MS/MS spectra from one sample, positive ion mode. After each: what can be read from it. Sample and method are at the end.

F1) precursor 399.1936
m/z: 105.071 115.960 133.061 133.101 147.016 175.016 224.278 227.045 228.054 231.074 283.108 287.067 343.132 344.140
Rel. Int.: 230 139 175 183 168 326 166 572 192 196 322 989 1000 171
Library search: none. No confident formula. Losses from the precursor: C4H8 to 343.132. Low-mass fragments fit 133.101 C10H13+. tR 6.5 min.

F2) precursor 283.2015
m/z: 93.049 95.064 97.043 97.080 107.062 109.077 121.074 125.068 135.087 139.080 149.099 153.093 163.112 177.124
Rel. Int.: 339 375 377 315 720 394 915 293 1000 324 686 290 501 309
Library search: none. No confident formula. Low-mass fragments fit 163.112 C11H15O+. tR 7.6 min.

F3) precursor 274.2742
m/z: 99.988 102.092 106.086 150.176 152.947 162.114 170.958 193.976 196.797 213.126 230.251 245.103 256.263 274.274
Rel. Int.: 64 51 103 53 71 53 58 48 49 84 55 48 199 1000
The ion is C16H36NO2+. tR 4.1 min.

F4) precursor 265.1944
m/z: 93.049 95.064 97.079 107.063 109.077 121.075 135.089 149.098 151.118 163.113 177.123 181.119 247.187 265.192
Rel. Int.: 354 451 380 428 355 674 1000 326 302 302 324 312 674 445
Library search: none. No confident formula. tR 7.6 min.

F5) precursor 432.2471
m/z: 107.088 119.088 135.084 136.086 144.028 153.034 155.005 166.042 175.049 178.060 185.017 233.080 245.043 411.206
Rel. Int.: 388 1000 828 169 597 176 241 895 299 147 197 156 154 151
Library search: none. No confident formula. tR 5.6 min.

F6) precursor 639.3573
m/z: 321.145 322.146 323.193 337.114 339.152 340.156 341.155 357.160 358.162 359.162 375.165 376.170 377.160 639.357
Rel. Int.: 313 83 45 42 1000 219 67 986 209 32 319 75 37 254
ion: - - - - - - [C21H22FO3+] - - - - - - [precursor]
Best ion formula, uncertain: C35H48FN4O6+. tR 7.7 min.
Candidates for C35H47FN4O6 [M+H]+, with the chance of each: CC(CC1CCCCC1)C(=O)N1CCC(O)(Cn2cc(C(=O)N3CCN(C(=O)O)CC3)c(-c3ccccc3F)cc2=O)C(C)(C)C1: 16% | not listed: 84%

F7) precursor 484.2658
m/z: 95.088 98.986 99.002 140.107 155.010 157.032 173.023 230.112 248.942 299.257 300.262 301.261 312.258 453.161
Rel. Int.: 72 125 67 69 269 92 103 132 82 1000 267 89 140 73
ion: - - - [C8H14NO+] [C3H8O5P+] - - - - [C18H35O3+] - - - -
Tentatively the lipid LPS 15:0 (C21H42NO9P, [M+H]+). tR 5.6 min.

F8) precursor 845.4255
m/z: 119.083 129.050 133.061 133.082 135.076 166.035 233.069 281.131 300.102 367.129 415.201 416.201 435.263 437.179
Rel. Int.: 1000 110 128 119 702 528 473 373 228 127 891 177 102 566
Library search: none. No confident formula. tR 5.5 min.

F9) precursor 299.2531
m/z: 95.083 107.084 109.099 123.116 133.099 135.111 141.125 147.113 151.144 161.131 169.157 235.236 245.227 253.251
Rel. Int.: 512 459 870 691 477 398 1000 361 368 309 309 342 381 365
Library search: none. No confident formula. Losses from the precursor: CH2O2 + H2O to 235.236. tR 8.1 min.

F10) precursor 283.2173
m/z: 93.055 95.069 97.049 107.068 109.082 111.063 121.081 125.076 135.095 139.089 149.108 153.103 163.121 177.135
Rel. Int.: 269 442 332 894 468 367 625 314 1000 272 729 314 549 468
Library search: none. No confident formula. tR 7.6 min.

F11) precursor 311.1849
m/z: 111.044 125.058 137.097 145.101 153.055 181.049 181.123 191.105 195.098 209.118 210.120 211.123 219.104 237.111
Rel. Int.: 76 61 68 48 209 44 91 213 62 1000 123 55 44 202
ion: [C6H7O2+] [C7H9O2+] - [C11H13+] [C8H9O3+] [C9H9O4+] [C11H17O2+] [C12H15O2+] - [C12H17O3+] - - - [C13H17O4+ loss of C4H10O]
Ion C17H27O5+, likely [M+H]+ of C17H26O5; structure open. tR 4.5 min.

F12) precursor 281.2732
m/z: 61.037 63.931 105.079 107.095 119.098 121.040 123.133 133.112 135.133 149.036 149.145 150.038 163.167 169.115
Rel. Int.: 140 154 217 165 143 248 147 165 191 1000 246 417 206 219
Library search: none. No confident formula. tR 8.1 min.

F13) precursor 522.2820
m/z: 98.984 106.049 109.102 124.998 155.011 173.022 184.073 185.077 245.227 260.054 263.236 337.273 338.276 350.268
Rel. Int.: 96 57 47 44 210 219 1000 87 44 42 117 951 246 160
ion: [H4O4P+] [C3H8NO3+] [C8H13+] [C2H6O4P+] [C3H8O5P+] - [C5H15NO4P+] - [C18H29+] [C13H10NO5+] [C18H31O+] [C21H37O3+] - [C21H36NO3+]
Tentatively the lipid LPS 18:2 (C24H44NO9P, [M+H]+). tR 5.8 min.

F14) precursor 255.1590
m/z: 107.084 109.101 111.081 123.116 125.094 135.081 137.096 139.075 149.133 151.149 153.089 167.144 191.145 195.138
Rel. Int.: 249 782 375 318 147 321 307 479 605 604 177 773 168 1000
ion: [C8H11+] [C8H13+] [C7H11O+] [C9H15+] - [C9H11O+] [C9H13O+] [C8H11O2+] - [C11H19+] - - - [C12H19O2+ loss of C2H4O2]
Ion C14H23O4+, likely [M+H]+ of C14H22O4; structure open. tR 4.0 min.

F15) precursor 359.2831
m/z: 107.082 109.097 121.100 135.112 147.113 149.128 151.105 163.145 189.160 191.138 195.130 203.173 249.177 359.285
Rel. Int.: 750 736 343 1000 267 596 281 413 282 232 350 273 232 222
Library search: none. No confident formula. Low-mass fragments fit 149.128 C6H17N2O2+, 135.112 C5H15N2O2+. tR 7.2 min.

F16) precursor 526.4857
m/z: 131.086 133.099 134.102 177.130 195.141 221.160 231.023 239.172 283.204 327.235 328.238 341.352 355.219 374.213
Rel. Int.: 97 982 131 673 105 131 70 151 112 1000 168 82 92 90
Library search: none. No confident formula. Low-mass fragments fit 131.086 C10H11+. tR 8.3 min.

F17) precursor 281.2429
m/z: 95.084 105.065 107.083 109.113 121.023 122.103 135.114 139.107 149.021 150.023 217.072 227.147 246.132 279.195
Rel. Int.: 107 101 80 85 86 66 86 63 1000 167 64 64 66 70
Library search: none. No confident formula. tR 8.1 min.

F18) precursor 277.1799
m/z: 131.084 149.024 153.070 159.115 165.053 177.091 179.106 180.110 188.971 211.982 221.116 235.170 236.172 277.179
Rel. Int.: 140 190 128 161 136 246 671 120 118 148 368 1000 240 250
ion: [C10H11+] - - [C12H15+] [C9H9O3+] [C11H13O2+] [C11H15O2+ loss of C6H10O] - - - [C13H17O3+ loss of C4H8] [C15H23O2+ loss of C2H2O] - [precursor]
Best ion formula, uncertain: C17H25O3+. tR 6.8 min.

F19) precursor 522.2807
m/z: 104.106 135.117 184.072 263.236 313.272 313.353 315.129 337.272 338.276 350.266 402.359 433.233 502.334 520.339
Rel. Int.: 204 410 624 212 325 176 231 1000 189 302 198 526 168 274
ion: [C5H14NO+] [C10H15+] [C5H15NO4P+] [C18H31O+] [C19H37O3+] - - [C21H37O3+] - [C21H36NO3+] - [C21H38O7P+ loss of C3H7NO2] - -
Best ion formula, uncertain: C24H45NO9P+. tR 6.3 min.

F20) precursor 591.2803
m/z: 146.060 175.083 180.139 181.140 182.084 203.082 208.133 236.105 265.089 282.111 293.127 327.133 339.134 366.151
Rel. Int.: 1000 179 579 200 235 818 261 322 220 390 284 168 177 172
ion: [C9H8NO+] [C5H11N4O3+] [C11H18NO+] - [C12H10N2+•] [C11H11N2O2+] [C12H18NO2+] [C16H14NO+] - [C17H16NO3+] [C18H17N2O2+] [C18H19N2O4+] [C19H19N2O4+] [C18H24NO7+]
Best ion formula, uncertain: C32H39N4O7+. tR 4.3 min.

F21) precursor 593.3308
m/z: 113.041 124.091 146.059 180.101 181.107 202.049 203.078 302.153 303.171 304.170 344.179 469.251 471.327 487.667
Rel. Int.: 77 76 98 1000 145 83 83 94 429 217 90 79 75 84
ion: - - [C9H8NO+] [C10H14NO2+] - [C11H8NO3+] [C6H11N4O4+] [C21H20NO+] [C17H23N2O3+] [C21H22NO+] [C15H26N3O6+] - - -
Ion C33H45N4O6+, likely [M+H]+ of C33H44N4O6; structure open. Class: Tetrapyrroles and derivatives. tR 4.5 min.
Candidates for C33H44N4O6 [M+H]+, with the chance of each: Urobilinogen, CCC1=C(C)C(Cc2[nH]c(Cc3[nH]c(CC4NC(=O)C(C)=C4CC)c(C)c3CCC(=O)O)c(CCC(=O)O)c2C)NC1=O: 46% | CCC1=C(C)C(Cc2[nH]c(Cc3[nH]c(C=C4NC(=O)C(C)C4CC)c(C)c3CCC(=O)O)c(CCC(=O)O)c2C)NC1=O: 4% | CCC1=C(C)C(Cc2[nH]c(Cc3[nH]c(CC4NC(=O)C(CC)=C4C)c(C)c3CCC(=O)O)c(CCC(=O)O)c2C)NC1=O: 3% | not listed: 47%

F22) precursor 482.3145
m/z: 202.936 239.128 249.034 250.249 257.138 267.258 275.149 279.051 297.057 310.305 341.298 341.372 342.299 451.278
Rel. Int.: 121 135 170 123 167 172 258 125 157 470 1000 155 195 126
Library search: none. No confident formula. tR 7.3 min.

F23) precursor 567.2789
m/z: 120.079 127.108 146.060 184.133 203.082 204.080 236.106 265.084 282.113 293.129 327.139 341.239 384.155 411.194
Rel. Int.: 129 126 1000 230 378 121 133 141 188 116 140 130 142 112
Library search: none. No confident formula. tR 4.1 min.

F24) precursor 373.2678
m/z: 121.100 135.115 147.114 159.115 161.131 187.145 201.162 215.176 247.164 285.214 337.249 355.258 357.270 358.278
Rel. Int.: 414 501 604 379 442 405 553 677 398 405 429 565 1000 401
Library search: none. No confident formula. Losses from the precursor: H2O to 355.258. tR 5.5 min.

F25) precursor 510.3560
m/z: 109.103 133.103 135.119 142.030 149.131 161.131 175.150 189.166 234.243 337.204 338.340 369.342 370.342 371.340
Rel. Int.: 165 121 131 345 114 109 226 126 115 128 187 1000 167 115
Best ion formula, uncertain: C25H53NO7P+. tR 8.5 min.

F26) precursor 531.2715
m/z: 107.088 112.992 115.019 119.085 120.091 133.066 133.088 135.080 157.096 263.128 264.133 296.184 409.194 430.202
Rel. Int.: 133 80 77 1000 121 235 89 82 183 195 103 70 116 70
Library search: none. No confident formula. Low-mass fragments fit 119.085 C9H11+. tR 5.6 min.

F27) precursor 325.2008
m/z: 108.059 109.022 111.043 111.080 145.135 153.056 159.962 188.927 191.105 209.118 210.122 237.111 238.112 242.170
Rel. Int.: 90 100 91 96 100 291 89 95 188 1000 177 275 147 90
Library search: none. No confident formula. tR 5.8 min.

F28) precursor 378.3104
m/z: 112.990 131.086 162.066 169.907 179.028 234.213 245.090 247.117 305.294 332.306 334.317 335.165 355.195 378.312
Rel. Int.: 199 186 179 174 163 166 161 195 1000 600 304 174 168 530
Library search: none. No confident formula. Losses from the precursor: CH2O2 to 332.306. Low-mass fragments fit 131.086 C10H11+. tR 4.6 min.

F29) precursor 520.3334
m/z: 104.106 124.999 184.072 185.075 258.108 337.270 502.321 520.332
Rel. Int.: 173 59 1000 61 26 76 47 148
ion: [C5H14NO+] [C2H6O4P+] [C5H15NO4P+] - - - - -
Tentatively the lipid LPC 18:2 (C26H50NO7P, [M+H]+). tR 5.9 min.

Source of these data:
Sample origin: Homo sapiens
MS platform: maXis
Preparation in this study: C18 reversed-phase LC-MS/MS, positive polarity, maXis instrument.
Sample metadata: clinical group: inflammatory bowel disease; method: C18 LC-MS/MS, positive mode, maXis; material: stool
Data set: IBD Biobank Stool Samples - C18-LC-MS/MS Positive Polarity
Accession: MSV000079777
